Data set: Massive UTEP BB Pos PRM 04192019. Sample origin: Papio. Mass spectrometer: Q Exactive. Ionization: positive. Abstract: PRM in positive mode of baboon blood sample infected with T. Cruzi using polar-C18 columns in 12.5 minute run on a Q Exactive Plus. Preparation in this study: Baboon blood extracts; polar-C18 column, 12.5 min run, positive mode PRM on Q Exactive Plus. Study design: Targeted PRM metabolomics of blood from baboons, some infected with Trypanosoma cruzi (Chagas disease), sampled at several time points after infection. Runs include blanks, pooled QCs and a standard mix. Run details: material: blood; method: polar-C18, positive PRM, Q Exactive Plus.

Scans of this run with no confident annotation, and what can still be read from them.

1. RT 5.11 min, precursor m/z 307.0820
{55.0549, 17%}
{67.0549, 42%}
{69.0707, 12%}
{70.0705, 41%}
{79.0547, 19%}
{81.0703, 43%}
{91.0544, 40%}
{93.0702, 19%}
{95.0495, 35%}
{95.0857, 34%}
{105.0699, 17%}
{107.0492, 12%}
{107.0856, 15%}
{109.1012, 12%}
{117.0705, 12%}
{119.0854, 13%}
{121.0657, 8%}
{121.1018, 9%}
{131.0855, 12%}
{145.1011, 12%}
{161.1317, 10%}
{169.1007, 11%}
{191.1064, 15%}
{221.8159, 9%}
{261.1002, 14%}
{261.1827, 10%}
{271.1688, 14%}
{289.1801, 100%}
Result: By mass alone: 121.1018 C9H13+, 117.0705 C9H9+, 107.0856 C8H11+, 95.0857 C7H11+, 93.0702 C7H9+, 91.0544 C7H7+, 81.0703 C6H9+, 79.0547 C6H7+, 69.0707 C5H9+, 67.0549 C5H7+, 55.0549 C4H7+. Possible markers: 91.0544 (benzyl or tropylium). No confident formula. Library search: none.

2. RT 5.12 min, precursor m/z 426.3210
{55.0548, 14%} [C4H7+]
{59.0499, 87%} [C3H7O+]
{67.0546, 13%} [C5H7+]
{79.0546, 13%} [C6H7+]
{81.0702, 23%} [C6H9+]
{86.0967, 17%}
{89.0599, 55%}
{93.0701, 16%} [C7H9+]
{101.0597, 17%} [C5H9O2+]
{103.0391, 20%} [C4H7O3+]
{104.1071, 12%}
{117.0548, 19%} [C5H9O3+]
{168.0804, 44%} [C12H10N+]
{184.0732, 13%}
{201.8239, 11%}
{234.0881, 10%}
{266.1893, 18%}
{294.1837, 100%}
{312.1942, 44%}
{362.2336, 14%}
{408.2470, 25%}
Result: Ion formula C24H44NO5+; adduct and structure open. Class: Steroids and steroid derivatives. A better scan would help confirm this.

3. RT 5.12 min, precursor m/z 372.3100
{57.0706, 5%} [C4H9+]
{67.0549, 13%} [C5H7+]
{69.0705, 12%} [C5H9+]
{81.0702, 22%} [C6H9+]
{83.0861, 5%} [C6H11+]
{91.0543, 6%} [C7H7+]
{93.0703, 17%} [C7H9+]
{95.0858, 21%} [C7H11+]
{105.0701, 14%} [C8H9+]
{107.0856, 12%} [C8H11+]
{109.1011, 6%} [C8H13+]
{119.0854, 13%} [C9H11+]
{121.1013, 5%} [C9H13+]
{133.1012, 6%} [C10H13+]
{145.1011, 19%} [C11H13+]
{147.1165, 7%} [C11H15+]
{157.1006, 7%} [C12H13+]
{159.1166, 7%} [C12H15+]
{161.1317, 6%} [C12H17+]
{171.1164, 7%} [C13H15+]
{183.1181, 5%} [C14H15+]
{199.1481, 5%} [C15H19+]
{213.1629, 5%}
{216.1222, 6%} [C10H18NO4+]
{227.1785, 5%}
{239.1791, 6%}
{245.1534, 6%}
{355.2624, 100%}
Result: Ion formula C21H42NO4+; adduct and structure open. A better scan would help confirm this.
Structure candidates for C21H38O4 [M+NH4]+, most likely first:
  Rioprostil, CCCCC(C)(O)CC=CC1C(O)CC(=O)C1CCCCCCCO: 0.11
  other: 0.89

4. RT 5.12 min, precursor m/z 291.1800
{55.0549, 42%} [C4H7+]
{67.0548, 56%} [C5H7+]
{69.0705, 46%} [C5H9+]
{79.0547, 55%} [C6H7+]
{81.0705, 69%} [C6H9+]
{91.0546, 45%} [C7H7+]
{93.0702, 60%} [C7H9+]
{95.0495, 26%} [C6H7O+]
{95.0860, 19%} [C7H11+]
{105.0700, 53%} [C8H9+]
{107.0492, 22%} [C7H7O+]
{107.0857, 45%} [C8H11+]
{109.0649, 47%} [C7H9O+]
{117.0700, 18%} [C9H9+]
{119.0853, 26%} [C9H11+]
{121.1011, 18%} [C9H13+]
{131.0851, 23%} [C10H11+]
{133.0644, 15%} [C9H9O+]
{133.1010, 18%} [C10H13+]
{135.0804, 19%} [C9H11O+]
{143.0853, 20%} [C11H11+]
{145.1012, 53%} [C11H13+]
{147.0799, 16%} [C10H11O+]
{161.0952, 19%} [C11H13O+]
{176.1434, 18%}
{177.1465, 93%}
{245.1903, 18%}
{273.1841, 100%}
Result: Ion C14H27O6+, likely [M+H]+ of C14H26O6; structure open. A better scan would help confirm this.
Structure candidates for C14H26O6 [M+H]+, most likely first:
  6-[2-(2-butoxyethoxy)ethoxy]-6-oxohexanoic acid, CCCCOCCOCCOC(=O)CCCCC(=O)O: 0.42
  other: 0.58

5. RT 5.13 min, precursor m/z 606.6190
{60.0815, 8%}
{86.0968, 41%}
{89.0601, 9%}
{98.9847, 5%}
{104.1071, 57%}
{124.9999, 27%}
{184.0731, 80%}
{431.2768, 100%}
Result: By mass alone: 104.1071 C5H14NO+, 89.0601 C4H9O2+, 86.0968 C5H12N+, 60.0815 C3H10N+. Possible markers: 104.1071 (choline). No confident formula. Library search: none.

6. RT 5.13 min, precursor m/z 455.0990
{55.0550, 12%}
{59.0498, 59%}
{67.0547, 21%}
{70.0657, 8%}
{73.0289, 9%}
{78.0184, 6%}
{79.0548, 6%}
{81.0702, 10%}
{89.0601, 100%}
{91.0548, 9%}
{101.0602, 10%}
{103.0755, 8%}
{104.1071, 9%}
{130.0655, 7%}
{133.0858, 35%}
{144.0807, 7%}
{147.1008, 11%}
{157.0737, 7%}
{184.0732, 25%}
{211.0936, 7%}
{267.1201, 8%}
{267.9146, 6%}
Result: By mass alone: 130.0655 C9H8N+, 104.1071 C5H14NO+, 91.0548 C7H7+, 89.0601 C4H9O2+, 81.0702 C6H9+, 79.0548 C6H7+, 73.0289 C3H5O2+, 70.0657 C4H8N+, 67.0547 C5H7+, 59.0498 C3H7O+, 55.0550 C4H7+. Possible markers: 89.0601 (polyethylene glycol unit). No confident formula. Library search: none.

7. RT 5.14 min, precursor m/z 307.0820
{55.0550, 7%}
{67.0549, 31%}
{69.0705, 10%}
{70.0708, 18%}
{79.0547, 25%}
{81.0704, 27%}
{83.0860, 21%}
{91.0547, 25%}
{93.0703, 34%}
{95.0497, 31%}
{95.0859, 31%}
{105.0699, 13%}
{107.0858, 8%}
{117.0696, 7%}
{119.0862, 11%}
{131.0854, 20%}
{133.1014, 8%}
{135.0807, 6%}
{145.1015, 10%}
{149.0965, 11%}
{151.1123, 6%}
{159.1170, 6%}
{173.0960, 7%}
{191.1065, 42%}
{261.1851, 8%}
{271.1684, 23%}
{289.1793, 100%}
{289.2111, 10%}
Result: By mass alone: 159.1170 C12H15+, 145.1015 C11H13+, 133.1014 C10H13+, 119.0862 C9H11+, 107.0858 C8H11+, 95.0859 C7H11+, 93.0703 C7H9+, 91.0547 C7H7+, 83.0860 C6H11+, 81.0704 C6H9+, 79.0547 C6H7+, 69.0705 C5H9+, 67.0549 C5H7+, 55.0550 C4H7+. Possible markers: 91.0547 (benzyl or tropylium). No confident formula. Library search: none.

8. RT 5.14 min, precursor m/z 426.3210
{55.9504, 10%}
{59.0498, 100%} [C3H7O+]
{64.0183, 11%} [C4H2N+]
{86.0969, 13%} [C5H12N+]
{89.0602, 71%}
{100.9478, 11%}
{101.0602, 23%} [C5H9O2+]
{103.0394, 64%} [C4H7O3+]
{103.0759, 15%} [C5H11O2+]
{104.1077, 16%} [C5H14NO+]
{117.0548, 13%} [C5H9O3+]
{133.0862, 22%}
{135.9343, 11%}
{147.1011, 11%} [C7H15O3+]
{168.0802, 23%} [C12H10N+]
{177.0970, 11%}
{184.0728, 22%}
{234.1369, 11%}
{294.1846, 96%}
{312.1958, 49%}
{355.2653, 11%} [C24H35O2+ loss of H9NO3]
{408.2534, 45%}
Result: Best ion formula, uncertain: C24H44NO5+.
